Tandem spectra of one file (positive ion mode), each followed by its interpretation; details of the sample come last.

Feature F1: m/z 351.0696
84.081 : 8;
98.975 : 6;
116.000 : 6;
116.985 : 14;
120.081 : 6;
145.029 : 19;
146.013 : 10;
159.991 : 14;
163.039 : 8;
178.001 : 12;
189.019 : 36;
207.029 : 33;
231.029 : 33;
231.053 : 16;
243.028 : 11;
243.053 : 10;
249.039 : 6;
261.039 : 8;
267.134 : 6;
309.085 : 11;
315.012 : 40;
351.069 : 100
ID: Probably not a sample metabolite as such: calcium adduct ion, CaC8H20N2O9Na+. Estimated probability 0.58. Retention 1.3 min.

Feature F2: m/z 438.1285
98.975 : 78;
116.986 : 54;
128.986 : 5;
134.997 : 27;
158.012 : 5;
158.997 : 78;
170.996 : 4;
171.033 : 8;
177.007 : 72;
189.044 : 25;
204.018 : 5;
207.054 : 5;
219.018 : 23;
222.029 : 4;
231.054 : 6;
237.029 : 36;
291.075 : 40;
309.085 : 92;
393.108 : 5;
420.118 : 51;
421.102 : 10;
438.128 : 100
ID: Reads as metal adduct ion. Estimated probability 0.72. Retention 1.3 min.

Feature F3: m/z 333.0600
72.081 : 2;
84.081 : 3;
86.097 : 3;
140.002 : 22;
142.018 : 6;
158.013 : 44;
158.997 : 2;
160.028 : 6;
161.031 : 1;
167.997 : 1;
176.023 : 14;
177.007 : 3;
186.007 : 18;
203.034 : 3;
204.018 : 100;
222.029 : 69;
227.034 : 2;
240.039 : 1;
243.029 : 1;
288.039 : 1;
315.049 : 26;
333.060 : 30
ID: Reads as metal adduct ion. Estimated probability 0.72. Retention 1.3 min.

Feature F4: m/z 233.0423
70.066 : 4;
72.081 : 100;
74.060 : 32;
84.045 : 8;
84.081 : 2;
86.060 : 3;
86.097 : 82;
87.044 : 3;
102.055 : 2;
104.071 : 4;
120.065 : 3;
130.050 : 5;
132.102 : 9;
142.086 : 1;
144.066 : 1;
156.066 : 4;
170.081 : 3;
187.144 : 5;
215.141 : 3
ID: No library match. Tentative formulas, best first: C8H13N2O2S2+ 0.15. Small ions: 84.045 C4H6NO+, 74.060 C3H8NO+, 72.081 C4H10N+. Retention 1.3 min.

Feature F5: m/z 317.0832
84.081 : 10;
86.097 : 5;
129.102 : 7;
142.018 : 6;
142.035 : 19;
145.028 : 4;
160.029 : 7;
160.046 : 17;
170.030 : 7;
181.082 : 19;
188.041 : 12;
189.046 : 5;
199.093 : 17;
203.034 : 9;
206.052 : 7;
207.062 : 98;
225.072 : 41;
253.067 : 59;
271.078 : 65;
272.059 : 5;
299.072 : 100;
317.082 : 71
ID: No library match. No confident formula. Losses from the precursor: H2O to 299.072, CH2O2 to 271.078, CH2O2 + H2O to 253.067, C5H7NO3 to 188.041. Small ions: 84.081 C5H10N+. Retention 1.4 min.

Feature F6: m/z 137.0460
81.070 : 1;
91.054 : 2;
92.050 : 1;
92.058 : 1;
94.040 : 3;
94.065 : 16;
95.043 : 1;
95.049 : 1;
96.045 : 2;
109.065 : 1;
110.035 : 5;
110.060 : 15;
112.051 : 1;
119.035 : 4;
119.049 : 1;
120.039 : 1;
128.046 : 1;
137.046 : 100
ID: Likely formula C5H4N4O ([M+H]+, ion C5H5N4O+). Retention 1.4 min.

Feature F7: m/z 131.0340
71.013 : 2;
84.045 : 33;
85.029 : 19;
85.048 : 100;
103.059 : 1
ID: Likely formula C5H6O4 ([M+H]+, ion C5H7O4+). Some main peaks are unassigned, so the spectrum may be mixed. Retention 1.4 min.

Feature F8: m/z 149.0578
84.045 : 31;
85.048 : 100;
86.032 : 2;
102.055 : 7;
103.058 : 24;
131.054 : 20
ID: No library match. No confident formula. Small ions: 102.055 C4H8NO2+, 84.045 C4H6NO+. Retention 1.4 min.

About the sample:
Organism: Solanum lycopersicum
Acquired on: Q Exactive
Material: Mesocarp
Method: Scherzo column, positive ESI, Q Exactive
Extract: methanol-water (1:1)
Dataset: Tomato Endophyte Positive Mode
Tags: Tomato, Endophyte
Repository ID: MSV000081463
